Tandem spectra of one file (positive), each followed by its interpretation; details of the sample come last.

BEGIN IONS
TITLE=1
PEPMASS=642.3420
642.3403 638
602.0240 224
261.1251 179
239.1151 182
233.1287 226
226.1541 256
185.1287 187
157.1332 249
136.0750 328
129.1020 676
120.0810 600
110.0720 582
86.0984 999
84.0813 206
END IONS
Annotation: Low-mass fragments fit 120.0810 C8H10N+, 84.0813 C5H10N+. Often a marker: 120.0810 (phenylalanine immonium), 84.0813 (lysine or pipecolate immonium); isomers are possible. Retention time: 217 s.

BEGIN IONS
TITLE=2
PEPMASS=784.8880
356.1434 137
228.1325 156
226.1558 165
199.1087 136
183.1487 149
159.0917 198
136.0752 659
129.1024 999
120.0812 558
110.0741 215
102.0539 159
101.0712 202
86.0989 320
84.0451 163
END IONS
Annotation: Low-mass fragments fit 159.0917 C10H11N2+, 120.0812 C8H10N+, 101.0712 C4H9N2O+, 84.0451 C4H6NO+. Often a marker: 159.0917 (tryptophan immonium), 120.0812 (phenylalanine immonium), 84.0451 (glutamate or glutamine fragment); isomers are possible. Retention time: 236 s.

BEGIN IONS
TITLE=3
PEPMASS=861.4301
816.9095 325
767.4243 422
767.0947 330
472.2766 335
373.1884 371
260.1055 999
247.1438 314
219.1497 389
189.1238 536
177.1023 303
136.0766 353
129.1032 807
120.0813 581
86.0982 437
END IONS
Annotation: Low-mass fragments fit 136.0766 C8H10NO+, 129.1032 C6H13N2O+, 120.0813 C8H10N+. Often a marker: 136.0766 (tyrosine immonium), 120.0813 (phenylalanine immonium); isomers are possible. Retention time: 226 s.

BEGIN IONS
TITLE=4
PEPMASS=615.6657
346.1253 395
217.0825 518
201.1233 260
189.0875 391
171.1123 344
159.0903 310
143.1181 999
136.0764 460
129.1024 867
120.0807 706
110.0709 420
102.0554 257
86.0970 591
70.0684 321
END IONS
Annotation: Low-mass fragments fit 136.0764 C8H10NO+, 120.0807 C8H10N+, 110.0709 C5H8N3+, 102.0554 C4H8NO2+, 86.0970 C5H12N+. Often a marker: 136.0764 (tyrosine immonium), 120.0807 (phenylalanine immonium), 110.0709 (histidine immonium); isomers are possible. Retention time: 236 s.

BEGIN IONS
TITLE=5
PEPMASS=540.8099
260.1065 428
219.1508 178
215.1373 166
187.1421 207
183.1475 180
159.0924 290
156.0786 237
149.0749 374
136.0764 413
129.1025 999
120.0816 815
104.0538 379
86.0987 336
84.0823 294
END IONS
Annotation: Low-mass fragments fit 159.0924 C10H11N2+, 136.0764 C8H10NO+, 120.0816 C8H10N+. Often a marker: 159.0924 (tryptophan immonium), 136.0764 (tyrosine immonium), 120.0816 (phenylalanine immonium); isomers are possible. Retention time: 213 s.

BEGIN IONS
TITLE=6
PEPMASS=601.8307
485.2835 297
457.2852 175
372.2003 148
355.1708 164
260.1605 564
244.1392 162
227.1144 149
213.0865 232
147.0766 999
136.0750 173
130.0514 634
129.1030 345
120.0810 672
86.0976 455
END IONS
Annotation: Low-mass fragments fit 147.0766 C5H11N2O3+, 129.1030 C6H13N2O+, 120.0810 C8H10N+. Often a marker: 120.0810 (phenylalanine immonium); isomers are possible. Retention time: 211 s.

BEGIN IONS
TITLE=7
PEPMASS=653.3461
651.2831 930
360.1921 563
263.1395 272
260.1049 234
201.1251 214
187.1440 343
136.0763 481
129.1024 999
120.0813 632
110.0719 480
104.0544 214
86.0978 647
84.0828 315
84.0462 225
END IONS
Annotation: Low-mass fragments fit 136.0763 C8H10NO+, 120.0813 C8H10N+. Often a marker: 136.0763 (tyrosine immonium), 120.0813 (phenylalanine immonium); isomers are possible. Retention time: 225 s.

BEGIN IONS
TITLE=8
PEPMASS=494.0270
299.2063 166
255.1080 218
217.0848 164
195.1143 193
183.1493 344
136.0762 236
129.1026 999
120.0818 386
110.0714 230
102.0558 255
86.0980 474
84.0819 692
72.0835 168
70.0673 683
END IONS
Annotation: Low-mass fragments fit 136.0762 C8H10NO+, 129.1026 C6H13N2O+, 120.0818 C8H10N+, 110.0714 C5H8N3+, 102.0558 C4H8NO2+. Often a marker: 136.0762 (tyrosine immonium), 120.0818 (phenylalanine immonium), 110.0714 (histidine immonium); isomers are possible. Retention time: 224 s.

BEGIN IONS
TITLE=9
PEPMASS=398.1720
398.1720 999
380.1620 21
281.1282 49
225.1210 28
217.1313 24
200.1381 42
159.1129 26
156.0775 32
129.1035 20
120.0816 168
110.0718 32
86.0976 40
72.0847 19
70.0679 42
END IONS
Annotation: Mass differences fit H2O to 380.1620. Low-mass fragments fit 129.1035 C6H13N2O+, 120.0816 C8H10N+. Often a marker: 120.0816 (phenylalanine immonium); isomers are possible. Retention time: 216 s.

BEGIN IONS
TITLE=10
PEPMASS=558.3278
361.1936 222
360.1924 999 C19H26N3O4+
301.1902 91
298.2122 79 C15H28N3O3+
264.1432 136
263.1386 756 C12H17N5O2+•
261.1598 135 C15H21N2O2+
195.1129 77 C10H15N2O2+
129.1026 195 C6H13N2O+
120.0802 158
110.0721 94 C5H8N3+
86.0979 257
84.0815 81 C5H10N+
70.0678 145
END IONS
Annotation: Ion formula probably C29H44N5O6+. Confidence 0.56. Retention time: 210 s.

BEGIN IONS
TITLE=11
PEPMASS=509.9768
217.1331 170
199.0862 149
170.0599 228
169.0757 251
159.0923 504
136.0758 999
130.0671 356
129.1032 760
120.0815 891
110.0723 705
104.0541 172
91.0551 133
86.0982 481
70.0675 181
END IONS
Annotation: Low-mass fragments fit 159.0923 C10H11N2+, 129.1032 C6H13N2O+, 120.0815 C8H10N+, 91.0551 C7H7+. Often a marker: 159.0923 (tryptophan immonium), 120.0815 (phenylalanine immonium); isomers are possible. Retention time: 230 s.

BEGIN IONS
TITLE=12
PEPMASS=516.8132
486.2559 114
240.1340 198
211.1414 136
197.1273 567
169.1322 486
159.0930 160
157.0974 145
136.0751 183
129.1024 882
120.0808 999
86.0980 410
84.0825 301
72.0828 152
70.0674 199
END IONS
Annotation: Low-mass fragments fit 120.0808 C8H10N+. Often a marker: 120.0808 (phenylalanine immonium); isomers are possible. Retention time: 234 s.

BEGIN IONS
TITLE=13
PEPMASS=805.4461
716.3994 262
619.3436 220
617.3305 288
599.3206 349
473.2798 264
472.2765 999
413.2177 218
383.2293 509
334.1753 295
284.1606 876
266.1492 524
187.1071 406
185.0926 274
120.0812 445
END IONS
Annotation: Low-mass fragments fit 120.0812 C8H10N+. Often a marker: 120.0812 (phenylalanine immonium); isomers are possible. Retention time: 228 s.

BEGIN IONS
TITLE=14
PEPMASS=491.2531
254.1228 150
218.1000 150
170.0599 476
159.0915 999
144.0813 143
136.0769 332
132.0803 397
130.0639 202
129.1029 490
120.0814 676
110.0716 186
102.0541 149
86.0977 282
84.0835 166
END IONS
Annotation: Low-mass fragments fit 159.0915 C10H11N2+, 144.0813 C10H10N+, 136.0769 C8H10NO+, 129.1029 C6H13N2O+, 120.0814 C8H10N+, 110.0716 C5H8N3+. Often a marker: 159.0915 (tryptophan immonium), 136.0769 (tyrosine immonium), 120.0814 (phenylalanine immonium); isomers are possible. Retention time: 212 s.

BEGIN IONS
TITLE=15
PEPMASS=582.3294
408.2300 204 C24H30N3O3+
296.1460 154
295.1447 910 C18H19N2O2+
268.1543 161
267.1492 999 C17H19N2O+
233.1638 77
213.1593 150
185.1661 187 C10H21N2O+
175.1085 114 C7H15N2O3+
136.0772 86
129.1019 114 C6H13N2O+
121.0855 85
120.0814 824 C8H10N+
86.0982 212
END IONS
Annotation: Ion formula probably C31H44N5O6+. Confidence 0.72. Retention time: 231 s.

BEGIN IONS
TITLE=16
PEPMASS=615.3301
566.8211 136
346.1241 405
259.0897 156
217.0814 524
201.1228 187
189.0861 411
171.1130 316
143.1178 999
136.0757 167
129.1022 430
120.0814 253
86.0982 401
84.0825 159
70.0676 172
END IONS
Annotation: Low-mass fragments fit 120.0814 C8H10N+. Often a marker: 120.0814 (phenylalanine immonium); isomers are possible. Retention time: 234 s.

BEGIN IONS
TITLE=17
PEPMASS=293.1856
202.1039 40
180.1004 206
163.0749 35
145.0458 45
123.1164 38
121.0837 94
120.0813 999 C8H10N+
103.0547 64 C8H7+
86.0982 136
84.0829 34
END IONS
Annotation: Ion formula probably C16H25N2O3+. The call may need more than this one scan. Confidence 0.57. Retention time: 217 s.

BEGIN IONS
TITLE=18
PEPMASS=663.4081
419.2294 445 C21H31N4O5+
391.2337 364
348.1924 163 C18H26N3O4+
306.1460 293 C15H20N3O4+
277.1550 246 C15H21N2O3+
256.1657 999 C12H22N3O3+
249.1600 252 C14H21N2O2+
245.1859 270 C12H25N2O3+
235.1077 264 C12H15N2O3+
207.1129 228 C11H15N2O2+
185.1286 968 C9H17N2O2+
136.0762 662 C8H10NO+
129.1022 259 C6H13N2O+
86.0978 302
END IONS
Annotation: Ion formula probably C33H55N6O8+. Confidence 0.58. Retention time: 227 s.

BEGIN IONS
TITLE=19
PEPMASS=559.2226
394.1419 100 C21H20N3O5+
281.1130 249
279.1158 139 C14H19N2O2S+
263.1034 215 C13H15N2O4+
252.1245 181
251.1214 999 C13H19N2OS+
235.1080 253 C12H15N2O3+
206.0999 404 C12H16NS+
166.0865 240 C9H12NO2+
132.0814 80 C9H10N+
130.0653 84 C9H8N+
120.0813 606 C8H10N+
104.0538 273 C4H10NS+
86.0984 77
END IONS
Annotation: Likely formula C27H34N4O7S ([M+H]+, ion C27H35N4O7S+). Confidence 0.79. Retention time: 226 s.
Possible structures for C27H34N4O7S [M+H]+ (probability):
  CSCCC(N)C(=O)NC(Cc1ccccc1)C(=O)NC(CC(=O)O)C(=O)NC(Cc1ccccc1)C(=O)O (in silico), p=6%
  CSCCC(NC(=O)C(N)Cc1ccccc1)C(=O)NC(CC(=O)O)C(=O)NC(Cc1ccccc1)C(=O)O (in silico), p=4%
  something else, p=90%

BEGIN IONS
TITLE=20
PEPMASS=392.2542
279.1691 133
234.1665 33
233.1655 145 C14H21N2O+
199.1807 84 C11H23N2O+
121.0843 87
120.0816 999 C8H10N+
86.0978 266
END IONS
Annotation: Tentatively Phe-Leu-Ile, CCC(C)C(NC(=O)C(CC(C)C)NC(=O)C(N)Cc1ccccc1)C(=O)O or a related isomer (C21H33N3O4, [M+H]+). Likely class: Polypeptides. Confidence 0.52. Retention time: 224 s.

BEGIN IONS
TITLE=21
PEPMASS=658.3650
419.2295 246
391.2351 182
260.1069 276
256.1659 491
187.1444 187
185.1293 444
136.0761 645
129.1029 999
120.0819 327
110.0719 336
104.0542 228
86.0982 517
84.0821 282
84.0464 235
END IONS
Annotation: Low-mass fragments fit 136.0761 C8H10NO+, 129.1029 C6H13N2O+, 120.0819 C8H10N+. Often a marker: 136.0761 (tyrosine immonium), 120.0819 (phenylalanine immonium); isomers are possible. Retention time: 227 s.

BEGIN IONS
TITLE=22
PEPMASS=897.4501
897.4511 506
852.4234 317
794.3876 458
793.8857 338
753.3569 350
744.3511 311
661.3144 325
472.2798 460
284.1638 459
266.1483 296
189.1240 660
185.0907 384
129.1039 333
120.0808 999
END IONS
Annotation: Low-mass fragments fit 120.0808 C8H10N+. Often a marker: 120.0808 (phenylalanine immonium); isomers are possible. Retention time: 228 s.

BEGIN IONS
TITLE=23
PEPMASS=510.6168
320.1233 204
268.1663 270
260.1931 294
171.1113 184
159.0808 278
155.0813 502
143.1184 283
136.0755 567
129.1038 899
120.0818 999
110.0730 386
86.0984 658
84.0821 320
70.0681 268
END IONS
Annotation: Low-mass fragments fit 143.1184 C7H15N2O+, 120.0818 C8H10N+. Often a marker: 120.0818 (phenylalanine immonium); isomers are possible. Retention time: 221 s.

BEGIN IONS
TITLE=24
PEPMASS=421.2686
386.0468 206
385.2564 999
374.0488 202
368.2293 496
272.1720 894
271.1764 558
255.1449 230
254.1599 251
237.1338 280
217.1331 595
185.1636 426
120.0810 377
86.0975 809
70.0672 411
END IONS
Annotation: Low-mass fragments fit 120.0810 C8H10N+, 86.0975 C5H12N+. Often a marker: 120.0810 (phenylalanine immonium), 86.0975 (leucine or isoleucine immonium); isomers are possible. Retention time: 229 s.

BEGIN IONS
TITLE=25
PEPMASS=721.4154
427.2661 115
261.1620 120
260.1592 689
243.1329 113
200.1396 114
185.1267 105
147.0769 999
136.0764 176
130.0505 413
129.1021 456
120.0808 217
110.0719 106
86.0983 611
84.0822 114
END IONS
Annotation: Low-mass fragments fit 147.0769 C5H11N2O3+, 136.0764 C8H10NO+, 130.0505 C5H8NO3+, 120.0808 C8H10N+. Often a marker: 136.0764 (tyrosine immonium), 120.0808 (phenylalanine immonium); isomers are possible. Retention time: 234 s.

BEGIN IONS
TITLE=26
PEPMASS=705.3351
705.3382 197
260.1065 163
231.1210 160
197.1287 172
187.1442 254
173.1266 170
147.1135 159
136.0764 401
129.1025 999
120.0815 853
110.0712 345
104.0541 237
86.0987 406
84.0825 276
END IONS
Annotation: Low-mass fragments fit 147.1135 C6H15N2O2+, 136.0764 C8H10NO+, 120.0815 C8H10N+, 110.0712 C5H8N3+. Often a marker: 136.0764 (tyrosine immonium), 120.0815 (phenylalanine immonium), 110.0712 (histidine immonium); isomers are possible. Retention time: 227 s.

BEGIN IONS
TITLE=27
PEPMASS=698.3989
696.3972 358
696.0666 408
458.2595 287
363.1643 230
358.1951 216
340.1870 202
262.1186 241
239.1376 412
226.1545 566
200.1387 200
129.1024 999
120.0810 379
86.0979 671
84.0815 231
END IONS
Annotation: Low-mass fragments fit 120.0810 C8H10N+, 84.0815 C5H10N+. Often a marker: 120.0810 (phenylalanine immonium), 84.0815 (lysine or pipecolate immonium); isomers are possible. Retention time: 236 s.

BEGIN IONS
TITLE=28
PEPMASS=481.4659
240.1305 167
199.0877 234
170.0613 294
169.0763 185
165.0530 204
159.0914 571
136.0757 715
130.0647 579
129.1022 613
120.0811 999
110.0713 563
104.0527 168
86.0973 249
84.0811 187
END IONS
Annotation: Low-mass fragments fit 120.0811 C8H10N+, 110.0713 C5H8N3+, 86.0973 C5H12N+, 84.0811 C5H10N+. Often a marker: 120.0811 (phenylalanine immonium), 110.0713 (histidine immonium), 86.0973 (leucine or isoleucine immonium); isomers are possible. Retention time: 233 s.

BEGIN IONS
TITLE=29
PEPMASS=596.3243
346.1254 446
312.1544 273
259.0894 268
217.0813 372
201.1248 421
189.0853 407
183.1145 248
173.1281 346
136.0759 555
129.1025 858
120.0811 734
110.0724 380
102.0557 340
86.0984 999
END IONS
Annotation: Low-mass fragments fit 120.0811 C8H10N+, 102.0557 C4H8NO2+. Often a marker: 120.0811 (phenylalanine immonium); isomers are possible. Retention time: 233 s.

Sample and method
Species named by the depositors: Mus musculus
Mass spectrometer: impact
Preparation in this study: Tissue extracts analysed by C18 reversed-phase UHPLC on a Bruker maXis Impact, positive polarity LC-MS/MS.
Method: C18 RP-UHPLC positive maXis Impact
Repository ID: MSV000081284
